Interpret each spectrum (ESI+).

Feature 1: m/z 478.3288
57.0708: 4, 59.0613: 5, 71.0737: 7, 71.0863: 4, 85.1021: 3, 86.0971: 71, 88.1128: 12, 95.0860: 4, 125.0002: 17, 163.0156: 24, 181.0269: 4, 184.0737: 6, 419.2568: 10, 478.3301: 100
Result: Probably LPC 16:0, C24H50NO7P, as [M+H-H2O]+. Estimated probability 0.80. tR 213 s.
Fragment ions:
- 478.3301 = C24H49NO6P+ precursor
- 419.2568 = C21H40O6P+ (C3H9N lost)
- 181.0269 = C5H10O5P+
- 163.0156 = C5H8O4P+
- 125.0002 = C2H6O4P+
- 95.0860 = C7H11+
- 88.1128 = C5H14N+
- 86.0971 = C5H12N+
- 85.1021 = C6H13+
- 71.0863 = C5H11+
- 57.0708 = C4H9+

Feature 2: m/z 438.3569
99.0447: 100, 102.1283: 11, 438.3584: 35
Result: Tentatively CCCCCC=CCC=CCCCCCCCC(=O)OC(CC[N+](C)(C)C)CC(=O)O or a related isomer (C26H48NO4, [M]+). Estimated probability 0.54. tR 213 s.
Chance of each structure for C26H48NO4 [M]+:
- CCCCCC=CCC=CCCCCCCCC(=O)OC(CC[N+](C)(C)C)CC(=O)O 54%
- something else 46%
Fragment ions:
- 438.3584 = C26H48NO4+ precursor
- 102.1283 = C6H16N+
- 99.0447 = C5H7O2+

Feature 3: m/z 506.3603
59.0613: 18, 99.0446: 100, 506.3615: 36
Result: Ion formula probably C26H53NO6P+. This scan alone may not settle the call. Estimated probability 0.89. tR 213 s.
Fragment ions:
- 506.3615 = C26H53NO6P+ precursor
- 99.0446 = C5H7O2+

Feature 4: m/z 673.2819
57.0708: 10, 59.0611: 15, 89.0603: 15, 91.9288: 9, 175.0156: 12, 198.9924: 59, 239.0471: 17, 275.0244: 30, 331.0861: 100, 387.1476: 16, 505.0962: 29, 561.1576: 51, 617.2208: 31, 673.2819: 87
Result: Precursor loses C4H8 to 617.2208. Fragments with one fitting formula: 89.0603 C4H9O2+, 59.0611 C2H7N2+, 57.0708 C4H9+. Commonly read as 89.0603 (polyethylene glycol unit), though other structures fit. tR 213 s.

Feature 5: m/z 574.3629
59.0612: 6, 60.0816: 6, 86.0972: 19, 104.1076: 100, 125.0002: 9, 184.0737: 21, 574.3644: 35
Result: Fragments with one fitting formula: 104.1076 C5H14NO+, 86.0972 C5H12N+, 60.0816 C3H10N+, 59.0612 C2H7N2+. Commonly read as 104.1076 (choline), though other structures fit. tR 214 s.

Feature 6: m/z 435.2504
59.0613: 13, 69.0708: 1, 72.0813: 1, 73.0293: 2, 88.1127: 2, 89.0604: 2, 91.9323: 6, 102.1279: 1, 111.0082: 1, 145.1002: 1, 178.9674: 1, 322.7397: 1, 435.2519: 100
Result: Fragments with one fitting formula: 111.0082 C5H3O3+, 102.1279 C6H16N+, 89.0604 C4H9O2+, 88.1127 C5H14N+, 73.0293 C3H5O2+, 72.0813 C4H10N+, 69.0708 C5H9+, 59.0613 C2H7N2+. Commonly read as 89.0604 (polyethylene glycol unit), though other structures fit. tR 214 s.

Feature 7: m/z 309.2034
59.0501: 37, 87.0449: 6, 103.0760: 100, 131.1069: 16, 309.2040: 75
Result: Likely 2,2,4-Trimethyl-1,3-pentadienol diisobutyrate, CC(C)C(=O)OCC(C)(C)C(OC(=O)C(C)C)C(C)C (C16H30O4, [M+Na]+). Another ion of the same compound would help confirm this. Estimated probability 0.87. tR 215 s.
Fragment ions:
- 309.2040 = C16H30NaO4+ precursor
- 131.1069 = C7H15O2+ (C9H15NaO2 lost)
- 103.0760 = C5H11O2+ (*COC(=O)C(C)C)
- 87.0449 = C4H7O2+ (*OC(=O)C(C)C)
- 59.0501 = C3H7O+

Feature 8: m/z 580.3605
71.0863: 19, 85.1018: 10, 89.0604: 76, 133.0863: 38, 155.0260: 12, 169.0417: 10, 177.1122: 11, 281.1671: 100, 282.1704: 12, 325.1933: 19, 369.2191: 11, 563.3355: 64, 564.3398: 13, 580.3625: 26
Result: Ion formula probably C28H55NO9P+. This scan alone may not settle the call. Estimated probability 0.73. tR 215 s.
Fragment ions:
- 580.3625 = C28H55NO9P+ precursor
- 563.3355 = C28H52O9P+ (NH3 lost)
- 369.2191 = C19H31NO6+•
- 177.1122 = C8H17O4+
- 133.0863 = C6H13O3+
- 89.0604 = C4H9O2+
- 85.1018 = C6H13+
- 71.0863 = C5H11+

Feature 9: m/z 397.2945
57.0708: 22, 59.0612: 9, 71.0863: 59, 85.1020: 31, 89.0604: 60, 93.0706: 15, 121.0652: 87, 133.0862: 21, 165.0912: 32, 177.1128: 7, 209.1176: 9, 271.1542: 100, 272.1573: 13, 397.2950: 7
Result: Tentatively nonoxynol 4, CCCCCCCCCc1ccc(OCCOCCOCCOCCO)cc1 or a related isomer (C23H40O5, [M+H]+). Likely class: Phenol ethers. Estimated probability 0.51. tR 215 s.
Chance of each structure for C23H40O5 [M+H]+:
- CCCCCCC(C)(C)c1ccc(OCCOCCOCCOCCO)cc1 8%
- nonoxynol 4, CCCCCCCCCc1ccc(OCCOCCOCCOCCO)cc1 7%
- something else 85%
Fragment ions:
- 397.2950 = C23H41O5+ precursor
- 271.1542 = C14H23O5+ (C9H18 lost)
- 209.1176 = C12H17O3+ (C11H24O2 lost)
- 165.0912 = C10H13O2+
- 121.0652 = C8H9O+
- 93.0706 = C7H9+
- 85.1020 = C6H13+
- 71.0863 = C5H11+
- 57.0708 = C4H9+

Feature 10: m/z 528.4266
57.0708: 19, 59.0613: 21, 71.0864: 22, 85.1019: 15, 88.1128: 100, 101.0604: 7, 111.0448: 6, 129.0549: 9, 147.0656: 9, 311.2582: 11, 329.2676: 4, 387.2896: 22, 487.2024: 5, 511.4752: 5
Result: Fragments with one fitting formula: 88.1128 C5H14N+, 85.1019 C6H13+, 71.0864 C5H11+, 59.0613 C2H7N2+, 57.0708 C4H9+. tR 216 s.

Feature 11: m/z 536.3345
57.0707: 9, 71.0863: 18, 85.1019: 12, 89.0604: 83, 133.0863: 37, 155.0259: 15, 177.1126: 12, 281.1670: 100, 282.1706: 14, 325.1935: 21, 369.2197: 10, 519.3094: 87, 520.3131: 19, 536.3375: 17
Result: Precursor loses NH3 to 519.3094. Fragments with one fitting formula: 89.0604 C4H9O2+, 85.1019 C6H13+, 71.0863 C5H11+, 57.0707 C4H9+. Commonly read as 89.0604 (polyethylene glycol unit), though other structures fit. tR 216 s.

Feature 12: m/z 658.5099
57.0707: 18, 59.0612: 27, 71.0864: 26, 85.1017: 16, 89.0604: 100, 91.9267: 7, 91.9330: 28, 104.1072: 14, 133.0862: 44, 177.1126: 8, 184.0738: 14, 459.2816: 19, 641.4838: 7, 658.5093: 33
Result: Ion formula probably C33H72NO11+. Estimated probability 0.72. tR 217 s.
Chance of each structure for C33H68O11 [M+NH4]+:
- C13-Alcohol-10-ethoxylate, CCCCCCCCCCCCCOCCOCCOCCOCCOCCOCCOCCOCCOCCOCCO 22%
- CCCCCCCCCCCC(C)OCCOCCOCCOCCOCCOCCOCCOCCOCCOCCO 16%
- something else 62%
Fragment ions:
- 658.5093 = C33H72NO11+ precursor
- 641.4838 = C33H69O11+ (NH3 lost)
- 459.2816 = C20H43O11+ (C13H29N lost)
- 177.1126 = C8H17O4+
- 133.0862 = C6H13O3+
- 89.0604 = C4H9O2+
- 85.1017 = C6H13+
- 71.0864 = C5H11+
- 57.0707 = C4H9+

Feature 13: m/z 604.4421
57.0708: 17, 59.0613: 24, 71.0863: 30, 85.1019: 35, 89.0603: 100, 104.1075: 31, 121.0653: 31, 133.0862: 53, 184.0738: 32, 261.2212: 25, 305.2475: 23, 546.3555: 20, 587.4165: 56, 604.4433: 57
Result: Precursor loses NH3 to 587.4165. Tentative formulas, best first: C32H62NO9+ 0.76. Under C32H62NO9+: main product ions: 587.4165 C32H59O9+, 305.2475 C20H33O2+, 261.2212 C18H29O+, 121.0653 C8H9O+, 85.1019 C6H13+, 71.0863 C5H11+, 57.0708 C4H9+. tR 218 s.

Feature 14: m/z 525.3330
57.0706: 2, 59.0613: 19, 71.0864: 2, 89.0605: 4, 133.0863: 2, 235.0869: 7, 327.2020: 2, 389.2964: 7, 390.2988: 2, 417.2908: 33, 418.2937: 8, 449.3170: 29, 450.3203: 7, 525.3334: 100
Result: Fragments with one fitting formula: 89.0605 C4H9O2+, 71.0864 C5H11+, 59.0613 C2H7N2+, 57.0706 C4H9+. tR 218 s.

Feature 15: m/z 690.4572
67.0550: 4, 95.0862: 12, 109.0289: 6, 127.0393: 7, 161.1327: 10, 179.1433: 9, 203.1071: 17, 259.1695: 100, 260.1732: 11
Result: Fragments with one fitting formula: 161.1327 C12H17+, 95.0862 C7H11+. tR 219 s.

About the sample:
Species: Homo sapiens
Mass spectrometer: Q-Exactive
Preparation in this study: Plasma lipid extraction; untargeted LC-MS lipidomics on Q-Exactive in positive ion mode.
Method: positive mode LC-MS, Q-Exactive
Material: plasma
Clinical group: normal control
Dataset: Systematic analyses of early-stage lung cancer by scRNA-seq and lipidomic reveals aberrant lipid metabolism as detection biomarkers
